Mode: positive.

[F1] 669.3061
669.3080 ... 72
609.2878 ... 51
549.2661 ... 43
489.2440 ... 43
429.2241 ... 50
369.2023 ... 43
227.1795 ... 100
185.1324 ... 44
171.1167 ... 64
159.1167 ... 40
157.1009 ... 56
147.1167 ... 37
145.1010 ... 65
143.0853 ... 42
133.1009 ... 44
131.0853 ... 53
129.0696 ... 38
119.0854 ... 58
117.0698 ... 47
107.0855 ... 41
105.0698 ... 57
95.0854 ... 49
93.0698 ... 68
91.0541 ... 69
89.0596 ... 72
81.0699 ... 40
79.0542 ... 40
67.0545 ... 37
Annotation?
Neutral losses: C6H12O6 to 489.2440. Low-mass fragments fit 171.1167 C13H15+, 159.1167 C12H15+, 157.1009 C12H13+, 147.1167 C11H15+, 145.1010 C11H13+, 143.0853 C11H11+, 131.0853 C10H11+, 129.0696 C10H9+, 119.0854 C9H11+, 117.0698 C9H9+, 107.0855 C8H11+, 105.0698 C8H9+, 95.0854 C7H11+, 93.0698 C7H9+, 91.0541 C7H7+, 89.0596 C4H9O2+, 81.0699 C6H9+, 79.0542 C6H7+, 67.0545 C5H7+. Tentative formulas, best first: C28H49N2O16+, score 0.39. Retention time: 353 s.

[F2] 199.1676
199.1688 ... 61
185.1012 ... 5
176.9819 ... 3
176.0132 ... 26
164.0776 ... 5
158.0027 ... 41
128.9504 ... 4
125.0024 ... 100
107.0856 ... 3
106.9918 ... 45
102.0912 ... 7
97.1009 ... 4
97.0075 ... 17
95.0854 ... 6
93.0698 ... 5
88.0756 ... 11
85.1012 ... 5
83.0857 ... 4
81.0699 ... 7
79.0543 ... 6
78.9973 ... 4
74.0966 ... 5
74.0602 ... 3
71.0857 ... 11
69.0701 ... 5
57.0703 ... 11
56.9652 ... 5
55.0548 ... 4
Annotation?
Low-mass fragments fit 95.0854 C7H11+, 85.1012 C6H13+, 81.0699 C6H9+, 71.0857 C5H11+, 69.0701 C5H9+. Retention time: 353 s.

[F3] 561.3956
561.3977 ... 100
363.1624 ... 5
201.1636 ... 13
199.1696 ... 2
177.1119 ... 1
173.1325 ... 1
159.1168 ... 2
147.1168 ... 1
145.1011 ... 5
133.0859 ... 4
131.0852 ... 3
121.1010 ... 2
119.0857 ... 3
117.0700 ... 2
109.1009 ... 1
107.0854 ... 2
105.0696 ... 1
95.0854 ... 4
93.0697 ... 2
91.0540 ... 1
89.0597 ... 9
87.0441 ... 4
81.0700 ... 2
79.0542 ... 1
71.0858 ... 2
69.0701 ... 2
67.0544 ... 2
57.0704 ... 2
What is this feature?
Low-mass fragments fit 173.1325 C13H17+, 159.1168 C12H15+, 147.1168 C11H15+, 145.1011 C11H13+, 131.0852 C10H11+, 121.1010 C9H13+, 119.0857 C9H11+, 117.0700 C9H9+, 109.1009 C8H13+, 107.0854 C8H11+, 105.0696 C8H9+, 95.0854 C7H11+, 93.0697 C7H9+, 91.0540 C7H7+, 89.0597 C4H9O2+, 87.0441 C4H7O2+, 81.0700 C6H9+, 79.0542 C6H7+, 71.0858 C5H11+, 69.0701 C5H9+, 67.0544 C5H7+, 57.0704 C4H9+. Tentative formulas, best first: C28H58NaO9+, score 0.09. Retention time: 353 s.

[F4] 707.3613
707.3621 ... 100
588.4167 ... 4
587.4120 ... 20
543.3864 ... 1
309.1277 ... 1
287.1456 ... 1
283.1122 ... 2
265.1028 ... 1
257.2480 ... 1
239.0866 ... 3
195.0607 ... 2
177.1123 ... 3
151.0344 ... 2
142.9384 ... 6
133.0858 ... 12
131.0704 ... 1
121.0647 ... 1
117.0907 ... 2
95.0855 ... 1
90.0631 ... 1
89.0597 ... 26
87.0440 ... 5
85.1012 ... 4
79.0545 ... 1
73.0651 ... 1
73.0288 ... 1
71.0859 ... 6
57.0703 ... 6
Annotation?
Low-mass fragments fit 117.0907 C6H13O2+, 89.0597 C4H9O2+, 87.0440 C4H7O2+, 85.1012 C6H13+, 73.0651 C4H9O+, 71.0859 C5H11+, 57.0703 C4H9+. Retention time: 353 s.

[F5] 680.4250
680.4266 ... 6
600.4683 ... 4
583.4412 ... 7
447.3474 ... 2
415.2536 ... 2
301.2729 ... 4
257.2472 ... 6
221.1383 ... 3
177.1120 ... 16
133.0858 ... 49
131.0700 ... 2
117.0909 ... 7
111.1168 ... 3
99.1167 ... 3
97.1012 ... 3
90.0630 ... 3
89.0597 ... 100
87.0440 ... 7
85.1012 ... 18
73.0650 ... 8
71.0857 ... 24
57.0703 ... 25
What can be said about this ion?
[M+NH4]+ of C30H62O13S; a weak lead is CCCCCCCCCCCCOCCOCCOCCOCCOCCOCCOCCOCCOCCOS(=O)(=O)O or something close to it. (p = 0.56). Retention time: 353 s.
Assigned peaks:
57.0703: C4H9+
71.0857: C5H11+
73.0650: C4H9O+
85.1012: C6H13+
87.0440: C4H7O2+
89.0597: C4H9O2+
117.0909: C6H13O2+
177.1120: C8H17O4+
257.2472: C16H33O2+
301.2729: C18H37O3+
583.4412: C30H63O10+ loss of H3NO3S
680.4266: precursor
Structure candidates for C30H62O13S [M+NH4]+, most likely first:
0.56 CCCCCCCCCCCCOCCOCCOCCOCCOCCOCCOCCOCCOCCOS(=O)(=O)O
0.44 something else

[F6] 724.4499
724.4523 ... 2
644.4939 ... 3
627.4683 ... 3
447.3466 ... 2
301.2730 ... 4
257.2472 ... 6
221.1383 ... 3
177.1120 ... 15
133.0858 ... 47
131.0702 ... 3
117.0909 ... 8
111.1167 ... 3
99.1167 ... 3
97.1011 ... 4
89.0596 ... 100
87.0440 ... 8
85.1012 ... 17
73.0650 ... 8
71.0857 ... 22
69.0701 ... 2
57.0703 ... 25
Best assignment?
[M+NH4]+ of C32H66O14S; a weak lead is CCCCCCCCCCCCOCCOCCOCCOCCOCCOCCOCCOCCOCCOCCOS(=O)(=O)O or something close to it. (p = 0.62). Retention time: 353 s.
Assigned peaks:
57.0703: C4H9+
71.0857: C5H11+
73.0650: C4H9O+
85.1012: C6H13+
87.0440: C4H7O2+
89.0596: C4H9O2+
117.0909: C6H13O2+
177.1120: C8H17O4+
257.2472: C16H33O2+
724.4523: precursor
Structure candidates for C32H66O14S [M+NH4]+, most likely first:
0.62 CCCCCCCCCCCCOCCOCCOCCOCCOCCOCCOCCOCCOCCOCCOS(=O)(=O)O
0.38 something else

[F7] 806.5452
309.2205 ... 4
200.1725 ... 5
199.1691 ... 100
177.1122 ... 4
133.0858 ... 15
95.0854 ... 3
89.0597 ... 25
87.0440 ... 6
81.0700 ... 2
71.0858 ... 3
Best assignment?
Likely CCCCCCCCCC(=O)OCCOCCOCCOCCOCCOCCOCCOCCOCCOCCOCCOCCOCCOCCO (C38H76O16, [M+NH4]+). Class: Fatty Acyls. (p = 0.72). Retention time: 354 s.
Assigned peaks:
87.0440: C4H7O2+
89.0597: C4H9O2+ (*CCOCCO)
177.1122: C8H17O4+ (*CCOCCOCCOCCO)
199.1691: C12H23O2+ (*CCOC(=O)CCCCCCCCC)
Structure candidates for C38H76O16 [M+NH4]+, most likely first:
0.72 CCCCCCCCCC(=O)OCCOCCOCCOCCOCCOCCOCCOCCOCCOCCOCCOCCOCCOCCO
0.28 something else

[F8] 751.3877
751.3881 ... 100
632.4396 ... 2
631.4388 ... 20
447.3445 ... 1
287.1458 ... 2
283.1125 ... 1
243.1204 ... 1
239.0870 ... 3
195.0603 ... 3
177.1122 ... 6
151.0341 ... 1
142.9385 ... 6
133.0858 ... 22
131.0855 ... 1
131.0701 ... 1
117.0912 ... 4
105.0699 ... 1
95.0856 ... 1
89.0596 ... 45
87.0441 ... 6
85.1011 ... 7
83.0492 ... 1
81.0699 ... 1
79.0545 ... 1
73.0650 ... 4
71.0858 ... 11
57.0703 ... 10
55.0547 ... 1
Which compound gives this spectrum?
Low-mass fragments fit 117.0912 C6H13O2+, 89.0596 C4H9O2+, 87.0441 C4H7O2+, 85.1011 C6H13+, 73.0650 C4H9O+, 71.0858 C5H11+, 57.0703 C4H9+. Retention time: 354 s.

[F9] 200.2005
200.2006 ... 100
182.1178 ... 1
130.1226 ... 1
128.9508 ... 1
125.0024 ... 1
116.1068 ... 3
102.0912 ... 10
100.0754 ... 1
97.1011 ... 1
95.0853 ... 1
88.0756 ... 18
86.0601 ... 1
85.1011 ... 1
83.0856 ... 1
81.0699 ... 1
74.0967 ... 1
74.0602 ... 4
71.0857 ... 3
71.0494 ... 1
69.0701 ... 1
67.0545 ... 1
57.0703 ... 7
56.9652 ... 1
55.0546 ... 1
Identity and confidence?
[M+H]+ of C12H25NO; probably Dodecanamide, CCCCCCCCCCCC(N)=O or a near isomer. (p = 0.76). Retention time: 354 s.
Assigned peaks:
55.0546: C4H7+
57.0703: C4H9+
69.0701: C5H9+
71.0857: C5H11+
74.0602: C3H8NO+
81.0699: C6H9+
83.0856: C6H11+
86.0601: C4H8NO+
88.0756: C4H10NO+
95.0853: C7H11+
100.0754: C5H10NO+
102.0912: C5H12NO+ loss of C7H14
116.1068: C6H14NO+ loss of C6H12
130.1226: C7H16NO+ loss of C5H10
200.2006: precursor
Structure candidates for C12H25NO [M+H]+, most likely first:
0.76 Dodecanamide, CCCCCCCCCCCC(N)=O
0.24 something else

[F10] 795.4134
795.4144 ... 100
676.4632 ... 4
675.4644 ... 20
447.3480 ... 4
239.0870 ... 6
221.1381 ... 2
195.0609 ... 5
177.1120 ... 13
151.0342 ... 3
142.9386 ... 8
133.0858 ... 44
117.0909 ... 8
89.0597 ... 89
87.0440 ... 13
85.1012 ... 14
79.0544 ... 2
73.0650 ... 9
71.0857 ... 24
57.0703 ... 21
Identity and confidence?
Low-mass fragments fit 117.0909 C6H13O2+, 89.0597 C4H9O2+, 87.0440 C4H7O2+, 85.1012 C6H13+, 73.0650 C4H9O+, 71.0857 C5H11+, 57.0703 C4H9+. Retention time: 354 s.

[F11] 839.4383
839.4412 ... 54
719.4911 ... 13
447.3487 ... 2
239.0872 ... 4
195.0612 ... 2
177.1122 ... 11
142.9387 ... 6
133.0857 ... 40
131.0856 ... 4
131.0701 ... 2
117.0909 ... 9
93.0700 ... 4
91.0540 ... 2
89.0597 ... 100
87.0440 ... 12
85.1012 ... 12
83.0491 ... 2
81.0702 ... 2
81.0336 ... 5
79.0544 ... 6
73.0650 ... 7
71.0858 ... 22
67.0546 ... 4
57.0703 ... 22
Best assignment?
Low-mass fragments fit 117.0909 C6H13O2+, 89.0597 C4H9O2+, 87.0440 C4H7O2+, 85.1012 C6H13+, 79.0544 C6H7+, 73.0650 C4H9O+, 71.0858 C5H11+, 57.0703 C4H9+. Retention time: 355 s.

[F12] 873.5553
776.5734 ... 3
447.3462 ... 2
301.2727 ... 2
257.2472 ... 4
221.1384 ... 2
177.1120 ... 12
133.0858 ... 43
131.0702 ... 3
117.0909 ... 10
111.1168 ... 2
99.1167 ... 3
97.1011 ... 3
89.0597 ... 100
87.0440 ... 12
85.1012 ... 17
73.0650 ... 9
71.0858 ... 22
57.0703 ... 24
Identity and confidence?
Low-mass fragments fit 117.0909 C6H13O2+, 89.0597 C4H9O2+, 87.0440 C4H7O2+, 85.1012 C6H13+, 73.0650 C4H9O+, 71.0858 C5H11+, 57.0703 C4H9+. Retention time: 356 s.

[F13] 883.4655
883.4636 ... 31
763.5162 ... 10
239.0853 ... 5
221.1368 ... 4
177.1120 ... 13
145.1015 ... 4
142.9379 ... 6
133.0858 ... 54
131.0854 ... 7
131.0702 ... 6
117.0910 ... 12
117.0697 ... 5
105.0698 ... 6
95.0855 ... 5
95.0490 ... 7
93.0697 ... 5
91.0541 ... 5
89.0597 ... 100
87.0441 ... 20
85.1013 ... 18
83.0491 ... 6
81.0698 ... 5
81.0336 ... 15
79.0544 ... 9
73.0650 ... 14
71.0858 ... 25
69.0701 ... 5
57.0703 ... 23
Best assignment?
Low-mass fragments fit 131.0854 C10H11+, 131.0702 C6H11O3+, 117.0910 C6H13O2+, 117.0697 C9H9+, 105.0698 C8H9+, 95.0855 C7H11+, 95.0490 C6H7O+, 93.0697 C7H9+, 91.0541 C7H7+, 89.0597 C4H9O2+, 87.0441 C4H7O2+, 85.1013 C6H13+, 83.0491 C5H7O+, 81.0698 C6H9+, 81.0336 C5H5O+, 79.0544 C6H7+, 73.0650 C4H9O+, 71.0858 C5H11+, 69.0701 C5H9+, 57.0703 C4H9+. Retention time: 356 s.

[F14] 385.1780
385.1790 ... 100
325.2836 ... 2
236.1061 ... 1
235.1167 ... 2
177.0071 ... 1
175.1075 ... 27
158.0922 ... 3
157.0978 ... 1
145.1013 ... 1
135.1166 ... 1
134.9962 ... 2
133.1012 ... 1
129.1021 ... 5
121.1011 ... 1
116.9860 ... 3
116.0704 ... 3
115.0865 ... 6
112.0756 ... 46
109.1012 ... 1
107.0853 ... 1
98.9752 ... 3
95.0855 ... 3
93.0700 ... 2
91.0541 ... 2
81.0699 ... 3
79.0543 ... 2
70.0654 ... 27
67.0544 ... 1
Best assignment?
Low-mass fragments fit 158.0922 C6H12N3O2+, 129.1021 C6H13N2O+, 116.0704 C5H10NO2+, 115.0865 C5H11N2O+, 112.0756 C6H10NO+, 95.0855 C7H11+, 81.0699 C6H9+, 70.0654 C4H8N+. Retention time: 362 s.

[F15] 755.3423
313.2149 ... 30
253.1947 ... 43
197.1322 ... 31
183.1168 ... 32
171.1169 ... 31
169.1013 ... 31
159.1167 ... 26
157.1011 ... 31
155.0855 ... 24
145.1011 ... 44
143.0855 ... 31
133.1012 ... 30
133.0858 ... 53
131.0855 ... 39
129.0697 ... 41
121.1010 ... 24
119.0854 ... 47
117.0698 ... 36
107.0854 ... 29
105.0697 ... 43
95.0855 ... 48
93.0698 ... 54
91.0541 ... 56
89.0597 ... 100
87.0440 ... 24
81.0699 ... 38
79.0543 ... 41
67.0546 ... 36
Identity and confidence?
Tentative formulas, best first: C44H51O11+, score 0.51. Top candidate: [M+H]+ of C44H50O11. If C44H51O11+: fragment formulas: 313.2149 C21H29O2+, 253.1947 C19H25+, 197.1322 C15H17+, 183.1168 C14H15+, 171.1169 C13H15+, 169.1013 C13H13+, 159.1167 C12H15+, 157.1011 C12H13+, 155.0855 C12H11+, 145.1011 C11H13+, 143.0855 C11H11+, 131.0855 C10H11+, 129.0697 C10H9+, 121.1010 C9H13+, 119.0854 C9H11+, 117.0698 C9H9+, 107.0854 C8H11+, 105.0697 C8H9+, 95.0855 C7H11+, 93.0698 C7H9+, 91.0541 C7H7+, 87.0440 C4H7O2+, 81.0699 C6H9+, 79.0543 C6H7+, 67.0546 C5H7+. Retention time: 364 s.

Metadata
Source: Homo sapiens
Instrument: Q Exactive
Study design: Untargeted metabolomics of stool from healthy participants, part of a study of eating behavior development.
Clinical group: healthy
Extract: ethanol-water (9:1)
Method: C18 RP-UHPLC, Q Exactive, positive mode
Material: stool
Title: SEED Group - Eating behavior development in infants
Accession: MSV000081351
